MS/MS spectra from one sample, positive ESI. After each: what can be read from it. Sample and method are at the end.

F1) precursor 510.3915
104.107 999 C5H14NO+
125.000 37
184.073 203 C5H15NO4P+
510.392 612 precursor
Likely the lipid LPC O-18:0 (C26H56NO6P, [M+H]+). Estimated probability 0.75. Elutes at 606 s.

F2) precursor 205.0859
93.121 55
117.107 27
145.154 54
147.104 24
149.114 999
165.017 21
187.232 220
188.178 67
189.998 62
Best ion formula, uncertain: C12H13O3+. A better scan would help confirm this. Much of the strong signal is not assigned to this ion. Elutes at 689 s.

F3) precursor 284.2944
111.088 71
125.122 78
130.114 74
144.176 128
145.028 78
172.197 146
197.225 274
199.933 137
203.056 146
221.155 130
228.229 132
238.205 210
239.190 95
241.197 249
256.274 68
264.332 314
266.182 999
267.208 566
Best ion formula, uncertain: C18H38NO+. Much of the strong signal is not assigned to this ion. Elutes at 632 s.

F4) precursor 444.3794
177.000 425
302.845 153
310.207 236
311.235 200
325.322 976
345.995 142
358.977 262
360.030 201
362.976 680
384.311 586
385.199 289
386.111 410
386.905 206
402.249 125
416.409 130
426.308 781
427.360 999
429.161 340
Likely siloxane background ion. A better scan would help confirm this. Estimated probability 0.93. Elutes at 618 s.

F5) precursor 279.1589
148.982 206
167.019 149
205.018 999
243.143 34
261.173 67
Ion formula C16H23O4+; adduct and structure open. A better scan would help confirm this. Much of the strong signal is not assigned to this ion. Elutes at 713 s.

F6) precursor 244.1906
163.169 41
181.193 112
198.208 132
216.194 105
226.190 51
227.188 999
Best ion formula, uncertain: C13H26NO3+. Estimated probability 0.63. Elutes at 627 s.

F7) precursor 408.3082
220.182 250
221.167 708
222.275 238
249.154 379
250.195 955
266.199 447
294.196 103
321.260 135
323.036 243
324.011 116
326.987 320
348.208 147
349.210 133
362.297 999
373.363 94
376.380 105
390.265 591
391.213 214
Best ion formula, uncertain: C24H42NO4+. A better scan would help confirm this. Much of the strong signal is not assigned to this ion. Elutes at 629 s.

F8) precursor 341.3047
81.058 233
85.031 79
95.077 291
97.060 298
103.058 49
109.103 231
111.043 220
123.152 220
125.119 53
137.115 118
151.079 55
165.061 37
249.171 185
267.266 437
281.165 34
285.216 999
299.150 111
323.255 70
Best ion formula, uncertain: C21H41O3+. A better scan would help confirm this. Much of the strong signal is not assigned to this ion. Elutes at 715 s.

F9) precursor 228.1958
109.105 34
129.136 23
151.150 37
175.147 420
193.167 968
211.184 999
Best ion formula, uncertain: C13H26NO2+. A better scan would help confirm this. Much of the strong signal is not assigned to this ion. Elutes at 625 s.

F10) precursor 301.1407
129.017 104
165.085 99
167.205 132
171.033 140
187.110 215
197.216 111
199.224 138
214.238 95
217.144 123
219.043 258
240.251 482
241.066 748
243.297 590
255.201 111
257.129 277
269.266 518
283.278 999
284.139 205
Ion formula C16H22NaO4+; adduct and structure open. Another ion of the same compound would help confirm this. Much of the strong signal is not assigned to this ion. Elutes at 750 s.

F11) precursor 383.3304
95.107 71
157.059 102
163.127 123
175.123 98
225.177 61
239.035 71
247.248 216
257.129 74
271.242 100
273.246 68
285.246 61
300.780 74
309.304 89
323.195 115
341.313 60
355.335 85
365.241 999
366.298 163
Best ion formula, uncertain: C27H43O+. A better scan would help confirm this. Elutes at 749 s.

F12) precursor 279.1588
95.085 53 C7H11+
109.101 49 C8H13+
123.117 38
149.023 999 C8H5O3+
196.925 21
220.972 49
233.891 20
261.220 23
262.180 27
Ion C16H23O4+, likely [M+H]+ of C16H22O4; structure open. Likely class: Benzene and substituted derivatives. Estimated probability 0.95. Elutes at 631 s.
Structure candidates for C16H22O4 [M+H]+, most likely first: 30% Dibutyl phthalate, CCCCOC(=O)c1ccccc1C(=O)OCCCC; 11% Diisobutyl phthalate, CC(C)COC(=O)c1ccccc1C(=O)OCC(C)C; 8% MEHP, CCCCC(CC)COC(=O)c1ccccc1C(=O)O; 5% Octyl hydrogen phthalate, CCCCCCCCOC(=O)c1ccccc1C(=O)O; 46% none of these

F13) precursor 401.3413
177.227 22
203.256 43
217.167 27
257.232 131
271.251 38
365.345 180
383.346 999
Ion formula C27H45O2+; adduct and structure open. A better scan would help confirm this. Much of the strong signal is not assigned to this ion. Elutes at 695 s.

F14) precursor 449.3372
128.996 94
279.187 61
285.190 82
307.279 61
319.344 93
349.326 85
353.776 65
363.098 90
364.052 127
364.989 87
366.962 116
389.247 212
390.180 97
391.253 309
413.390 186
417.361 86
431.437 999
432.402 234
Best ion formula, uncertain: C26H45N2O4+. A better scan would help confirm this. Much of the strong signal is not assigned to this ion. Elutes at 724 s.

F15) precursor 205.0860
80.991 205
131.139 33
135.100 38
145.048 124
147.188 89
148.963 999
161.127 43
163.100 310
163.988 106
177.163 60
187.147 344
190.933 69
Best ion formula, uncertain: C12H13O3+. A better scan would help confirm this. Much of the strong signal is not assigned to this ion. Elutes at 738 s.

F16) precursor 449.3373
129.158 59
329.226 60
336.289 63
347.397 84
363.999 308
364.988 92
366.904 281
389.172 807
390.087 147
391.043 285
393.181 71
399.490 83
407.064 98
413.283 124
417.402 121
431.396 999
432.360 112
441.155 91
Best ion formula, uncertain: C26H45N2O4+. A better scan would help confirm this. Much of the strong signal is not assigned to this ion. Elutes at 683 s.

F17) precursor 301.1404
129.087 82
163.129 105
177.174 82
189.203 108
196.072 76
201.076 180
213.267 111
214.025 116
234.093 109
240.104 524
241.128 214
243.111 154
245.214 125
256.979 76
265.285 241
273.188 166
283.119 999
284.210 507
Best ion formula, uncertain: C16H22NaO4+. A better scan would help confirm this. Much of the strong signal is not assigned to this ion. Elutes at 657 s.

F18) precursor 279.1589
95.085 65 C7H11+
109.101 29
123.116 41 C9H15+
137.132 32
149.023 999 C8H5O3+
151.145 22
261.219 22
262.179 28
[M+H]+ of C16H22O4; a weak lead is Dibutyl phthalate, CCCCOC(=O)c1ccccc1C(=O)OCCCC or something close to it. Likely class: Benzene and substituted derivatives. Estimated probability 0.51. Elutes at 660 s.
Structure candidates for C16H22O4 [M+H]+, most likely first: 51% Dibutyl phthalate, CCCCOC(=O)c1ccccc1C(=O)OCCCC; 7% Diisobutyl phthalate, CC(C)COC(=O)c1ccccc1C(=O)OCC(C)C; 5% MEHP, CCCCC(CC)COC(=O)c1ccccc1C(=O)O; 37% none of these

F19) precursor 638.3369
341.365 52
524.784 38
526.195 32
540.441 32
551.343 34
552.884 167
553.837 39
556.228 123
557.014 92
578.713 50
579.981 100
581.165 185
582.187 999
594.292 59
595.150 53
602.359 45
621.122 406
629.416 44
Best ion formula, uncertain: C33H54NO7P2+. Another ion of the same compound would help confirm this. Much of the strong signal is not assigned to this ion. Elutes at 741 s.

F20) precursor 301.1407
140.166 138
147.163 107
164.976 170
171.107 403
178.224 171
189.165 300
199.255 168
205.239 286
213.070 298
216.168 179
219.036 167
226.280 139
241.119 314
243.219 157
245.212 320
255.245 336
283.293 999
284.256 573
Best ion formula, uncertain: C16H22NaO4+. A better scan would help confirm this. Much of the strong signal is not assigned to this ion. Elutes at 719 s.

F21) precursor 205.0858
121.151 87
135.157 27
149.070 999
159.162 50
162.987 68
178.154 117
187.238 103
Best ion formula, uncertain: C12H13O3+. A better scan would help confirm this. Much of the strong signal is not assigned to this ion. Elutes at 624 s.

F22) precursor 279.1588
95.085 35
109.101 25
137.133 27
149.023 999 C8H5O3+
220.970 29
262.181 23
Ion C16H23O4+, likely [M+H]+ of C16H22O4; structure open. Likely class: Benzene and substituted derivatives. Estimated probability 0.95. Elutes at 744 s.
Structure candidates for C16H22O4 [M+H]+, most likely first: 30% Dibutyl phthalate, CCCCOC(=O)c1ccccc1C(=O)OCCCC; 11% Diisobutyl phthalate, CC(C)COC(=O)c1ccccc1C(=O)OCC(C)C; 8% MEHP, CCCCC(CC)COC(=O)c1ccccc1C(=O)O; 5% Octyl hydrogen phthalate, CCCCCCCCOC(=O)c1ccccc1C(=O)O; 46% none of these

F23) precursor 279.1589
95.085 57 C7H11+
109.101 42 C8H13+
123.117 33
149.023 999 C8H5O3+
151.150 30
262.183 28
[M+H]+ of C16H22O4; a weak lead is Dibutyl phthalate, CCCCOC(=O)c1ccccc1C(=O)OCCCC or something close to it. Likely class: Benzene and substituted derivatives. Estimated probability 0.51. Elutes at 682 s.
Structure candidates for C16H22O4 [M+H]+, most likely first: 51% Dibutyl phthalate, CCCCOC(=O)c1ccccc1C(=O)OCCCC; 7% Diisobutyl phthalate, CC(C)COC(=O)c1ccccc1C(=O)OCC(C)C; 5% MEHP, CCCCC(CC)COC(=O)c1ccccc1C(=O)O; 37% none of these

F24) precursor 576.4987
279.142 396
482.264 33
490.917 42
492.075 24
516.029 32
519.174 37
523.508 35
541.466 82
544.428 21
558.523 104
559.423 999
Best ion formula, uncertain: C36H66NO4+. A better scan would help confirm this. Much of the strong signal is not assigned to this ion. Elutes at 731 s.

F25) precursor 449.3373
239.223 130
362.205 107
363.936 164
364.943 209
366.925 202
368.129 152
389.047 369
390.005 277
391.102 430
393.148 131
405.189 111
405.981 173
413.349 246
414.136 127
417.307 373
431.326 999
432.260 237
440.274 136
Best ion formula, uncertain: C26H45N2O4+. Much of the strong signal is not assigned to this ion. Elutes at 770 s.

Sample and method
Sample origin: Homo sapiens
MS platform: LTQ Velos ETD
Study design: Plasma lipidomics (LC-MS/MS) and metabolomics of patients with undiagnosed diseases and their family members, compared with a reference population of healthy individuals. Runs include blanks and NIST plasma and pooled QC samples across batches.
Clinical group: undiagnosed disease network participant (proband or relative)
Method: LC-MS/MS lipidomics, positive mode
Material: blood plasma
Title: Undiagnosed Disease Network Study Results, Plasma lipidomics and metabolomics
